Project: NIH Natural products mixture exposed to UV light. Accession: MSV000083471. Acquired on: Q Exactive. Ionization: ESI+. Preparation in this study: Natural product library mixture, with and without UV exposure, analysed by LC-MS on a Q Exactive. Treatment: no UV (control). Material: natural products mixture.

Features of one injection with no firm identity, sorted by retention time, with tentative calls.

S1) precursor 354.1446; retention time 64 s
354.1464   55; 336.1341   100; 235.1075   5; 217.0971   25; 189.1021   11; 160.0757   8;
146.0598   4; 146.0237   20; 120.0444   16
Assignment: Likely O=C(O)c1ccccc1NC(=O)N1CC2CC(C1)c1cccc(=O)n1C2 or a close isomer (C19H19N3O4, [M+H]+).
Possible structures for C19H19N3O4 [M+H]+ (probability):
  O=C(O)c1ccccc1NC(=O)N1CC2CC(C1)c1cccc(=O)n1C2, p=11%
  O=C(O)c1ccc(NC(=O)N2CC3CC(C2)c2cccc(=O)n2C3)cc1, p=11%
  other, p=78%
Annotated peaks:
  354.1464 C19H20N3O4+ precursor
  336.1341 C19H18N3O3+ loss of H2O
  235.1075 C12H15N2O3+
  217.0971 C12H13N2O2+
  189.1021 C11H13N2O+
  160.0757 C10H10NO+
  120.0444 C7H6NO+

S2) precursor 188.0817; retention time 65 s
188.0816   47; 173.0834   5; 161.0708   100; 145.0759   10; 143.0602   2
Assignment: Likely formula C10H9N3O ([M+H]+, ion C10H10N3O+).
Annotated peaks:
  188.0816 C10H10N3O+ precursor
  161.0708 C9H9N2O+ loss of HCN
  145.0759 C9H9N2+ loss of HNCO

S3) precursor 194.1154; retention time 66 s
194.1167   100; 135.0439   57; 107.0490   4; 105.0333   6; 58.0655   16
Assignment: Likely formula C11H15NO2 ([M+H]+, ion C11H16NO2+).
Possible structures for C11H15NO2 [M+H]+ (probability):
  Butyl 4-aminobenzoate, CCCCOC(=O)c1ccc(N)cc1, p=28%
  pentyl pyridine-4-carboxylate, CCCCCOC(=O)c1ccncc1, p=5%
  other, p=67%
Annotated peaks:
  194.1167 C11H16NO2+ precursor
  135.0439 C8H7O2+ loss of C3H9N
  107.0490 C7H7O+ loss of C4H9NO
  105.0333 C7H5O+ loss of C4H11NO
  58.0655 C3H8N+

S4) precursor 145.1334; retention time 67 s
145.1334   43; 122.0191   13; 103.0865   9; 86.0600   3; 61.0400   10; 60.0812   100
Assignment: Likely 1,3-Dipropan-2-ylurea, CC(C)NC(=O)NC(C)C (C7H16N2O, [M+H]+).
Possible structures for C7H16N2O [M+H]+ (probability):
  1,3-Dipropan-2-ylurea, CC(C)NC(=O)NC(C)C, p=78%
  other, p=22%
Annotated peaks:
  145.1334 C7H17N2O+ precursor
  103.0865 C4H11N2O+ loss of C3H6
  60.0812 C3H10N+ loss of C4H7NO

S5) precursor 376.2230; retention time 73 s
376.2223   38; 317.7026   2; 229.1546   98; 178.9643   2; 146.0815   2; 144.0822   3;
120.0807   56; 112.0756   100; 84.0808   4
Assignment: [M+H]+ of C20H29N3O4; best candidate, uncertain: CC(C)C(NC(=O)C1CCN(C(=O)C(N)Cc2ccccc2)CC1)C(=O)O.
Possible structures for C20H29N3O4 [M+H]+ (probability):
  CC(C)C(NC(=O)C1CCN(C(=O)C(N)Cc2ccccc2)CC1)C(=O)O, p=59%
  Phe-Pro-Ile, CCC(C)C(NC(=O)C1CCCN1C(=O)C(N)Cc1ccccc1)C(=O)O, p=5%
  other, p=36%
Annotated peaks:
  376.2223 C20H30N3O4+ precursor
  229.1546 C11H21N2O3+
  120.0807 C8H10N+
  112.0756 C6H10NO+
  84.0808 C5H10N+

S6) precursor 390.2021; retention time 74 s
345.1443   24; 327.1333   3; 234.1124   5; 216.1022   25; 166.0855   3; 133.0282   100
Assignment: Mass differences fit C2H7N to 345.1443. Candidate ion formulas, none certain: C20H28N3O5+ (score 0.89, explains 89%). The first would be C20H27N3O5 as [M+H]+. If C20H28N3O5+: peaks explained: 345.1443 C18H21N2O5+, 234.1124 C13H16NO3+, 216.1022 C13H14NO2+, 133.0282 C8H5O2+. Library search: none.

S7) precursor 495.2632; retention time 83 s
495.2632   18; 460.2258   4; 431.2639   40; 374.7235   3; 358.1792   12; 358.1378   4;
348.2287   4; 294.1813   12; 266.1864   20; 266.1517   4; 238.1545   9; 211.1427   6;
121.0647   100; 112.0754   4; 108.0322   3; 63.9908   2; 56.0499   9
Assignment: Low-mass fragments fit 121.0647 C8H9O+. Candidate ion formulas, none certain: C24H39N4O5S+ (score 0.09, explains 79%). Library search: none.

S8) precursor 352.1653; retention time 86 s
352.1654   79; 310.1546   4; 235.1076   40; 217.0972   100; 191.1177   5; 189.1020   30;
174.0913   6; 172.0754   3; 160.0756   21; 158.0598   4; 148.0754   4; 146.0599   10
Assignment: Likely CC(=O)c1ccc(NC(=O)N2CC3CC(C2)c2cccc(=O)n2C3)cc1 or a close isomer (C20H21N3O3, [M+H]+).
Possible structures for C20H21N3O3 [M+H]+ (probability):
  CC(=O)c1cccc(NC(=O)N2CC3CC(C2)c2cccc(=O)n2C3)c1, p=14%
  CC(=O)c1ccc(NC(=O)N2CC3CC(C2)c2cccc(=O)n2C3)cc1, p=10%
  other, p=76%
Annotated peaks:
  352.1654 C20H22N3O3+ precursor
  310.1546 C18H20N3O2+ loss of C2H2O
  235.1076 C12H15N2O3+
  217.0972 C12H13N2O2+
  191.1177 C11H15N2O+
  189.1020 C11H13N2O+
  174.0913 C11H12NO+
  160.0756 C10H10NO+
  146.0599 C9H8NO+

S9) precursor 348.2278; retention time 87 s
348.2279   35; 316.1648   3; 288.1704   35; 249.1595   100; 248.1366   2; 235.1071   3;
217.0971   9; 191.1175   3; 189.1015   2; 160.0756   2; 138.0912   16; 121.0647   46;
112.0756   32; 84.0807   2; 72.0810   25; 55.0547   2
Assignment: Likely formula C19H29N3O3 ([M+H]+, ion C19H30N3O3+).
Annotated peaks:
  348.2279 C19H30N3O3+ precursor
  288.1704 C16H22N3O2+ loss of C3H8O
  249.1595 C14H21N2O2+ loss of C5H9NO
  217.0971 C12H13N2O2+
  138.0912 C8H12NO+
  121.0647 C8H9O+
  112.0756 C6H10NO+
  72.0810 C4H10N+

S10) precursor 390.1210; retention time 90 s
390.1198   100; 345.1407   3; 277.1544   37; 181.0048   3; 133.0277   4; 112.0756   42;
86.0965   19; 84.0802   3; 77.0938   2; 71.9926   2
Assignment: [M+K]+ of C20H21N3O3; a weak lead is CC(=O)c1ccc(NC(=O)N2CC3CC(C2)c2cccc(=O)n2C3)cc1 or something close to it. This ion alone may not settle the call.
Annotated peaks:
  390.1198 C20H21KN3O3+ precursor
  181.0048 C10H6KO+
  133.0277 C8H5O2+
  112.0756 C6H10NO+
  86.0965 C5H12N+
  84.0802 C5H10N+

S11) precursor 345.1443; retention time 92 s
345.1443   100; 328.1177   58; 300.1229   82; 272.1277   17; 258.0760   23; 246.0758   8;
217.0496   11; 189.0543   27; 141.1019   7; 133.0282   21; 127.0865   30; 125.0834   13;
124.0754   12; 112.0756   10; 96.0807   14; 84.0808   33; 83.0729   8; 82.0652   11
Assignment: Likely Cc1cc(=O)oc2cc(OCC(=O)N3CCC(C(N)=O)CC3)ccc12 (C18H20N2O5, [M+H]+). Class: Coumarins and derivatives.
Possible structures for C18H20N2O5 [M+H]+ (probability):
  Cc1cc(=O)oc2cc(OCC(=O)N3CCC(C(N)=O)CC3)ccc12, p=78%
  other, p=22%
Annotated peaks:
  345.1443 C18H21N2O5+ precursor
  328.1177 C18H18NO5+ loss of NH3
  300.1229 C17H18NO4+ loss of CH3NO
  272.1277 C16H18NO3+ loss of C2H3NO2
  258.0760 C14H12NO4+ loss of C4H9NO
  246.0758 C13H12NO4+ loss of C5H9NO
  217.0496 C12H9O4+ (*C(=O)COc1ccc2c(C)cc(=O)oc2c1)
  189.0543 C11H9O3+ (*COc1ccc2c(C)cc(=O)oc2c1)
  141.1019 C7H13N2O+
  133.0282 C8H5O2+
  127.0865 C6H11N2O+ (*N1CCC(C(N)=O)CC1)
  124.0754 C7H10NO+
  112.0756 C6H10NO+
  96.0807 C6H10N+
  84.0808 C5H10N+ tetrahydropyridinium (piperidine type)
  82.0652 C5H8N+

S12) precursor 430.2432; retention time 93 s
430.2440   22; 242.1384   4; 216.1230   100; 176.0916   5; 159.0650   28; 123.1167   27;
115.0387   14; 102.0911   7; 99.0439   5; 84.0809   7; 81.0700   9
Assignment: Likely COC(=O)CCC(=O)OCCN1C(C)(C)CC(OC(=O)CCC(=O)OC)CC1(C)C (C21H35NO8, [M+H]+).
Possible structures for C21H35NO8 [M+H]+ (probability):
  COC(=O)CCC(=O)OCCN1C(C)(C)CC(OC(=O)CCC(=O)OC)CC1(C)C, p=78%
  other, p=22%
Annotated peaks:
  430.2440 C21H36NO8+ precursor
  242.1384 C12H20NO4+
  216.1230 C10H18NO4+
  176.0916 C7H14NO4+
  159.0650 C7H11O4+ (*CCOC(=O)CCC(=O)OC)
  123.1167 C9H15+
  115.0387 C5H7O3+ (*C(=O)CCC(=O)OC)
  102.0911 C5H12NO+
  99.0439 C5H7O2+
  84.0809 C5H10N+ tetrahydropyridinium (piperidine type)
  81.0700 C6H9+

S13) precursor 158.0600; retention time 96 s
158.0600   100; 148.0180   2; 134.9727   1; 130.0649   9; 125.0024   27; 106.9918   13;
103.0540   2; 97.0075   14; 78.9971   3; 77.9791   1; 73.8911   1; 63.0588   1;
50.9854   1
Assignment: The ion is C10H8NO+.

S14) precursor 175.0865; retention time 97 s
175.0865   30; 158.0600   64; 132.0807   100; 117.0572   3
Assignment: [M+H]+ of C10H10N2O; best candidate, uncertain: 1-methyl-1H-indole-3-carboxamide, Cn1cc(C(N)=O)c2ccccc21.
Possible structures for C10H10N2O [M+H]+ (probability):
  1-methyl-1H-indole-3-carboxamide, Cn1cc(C(N)=O)c2ccccc21, p=62%
  other, p=38%
Annotated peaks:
  175.0865 C10H11N2O+ precursor
  158.0600 C10H8NO+ loss of NH3
  132.0807 C9H10N+ loss of HNCO

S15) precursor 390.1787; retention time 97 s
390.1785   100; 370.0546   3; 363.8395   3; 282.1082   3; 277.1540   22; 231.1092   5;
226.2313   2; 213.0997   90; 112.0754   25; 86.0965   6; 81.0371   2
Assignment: Ion formula probably C21H25N3NaO3+.
Annotated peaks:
  390.1785 C21H25N3NaO3+ precursor
  277.1540 C15H21N2O3+
  213.0997 C11H14N2NaO+
  112.0754 C6H10NO+
  86.0965 C5H12N+
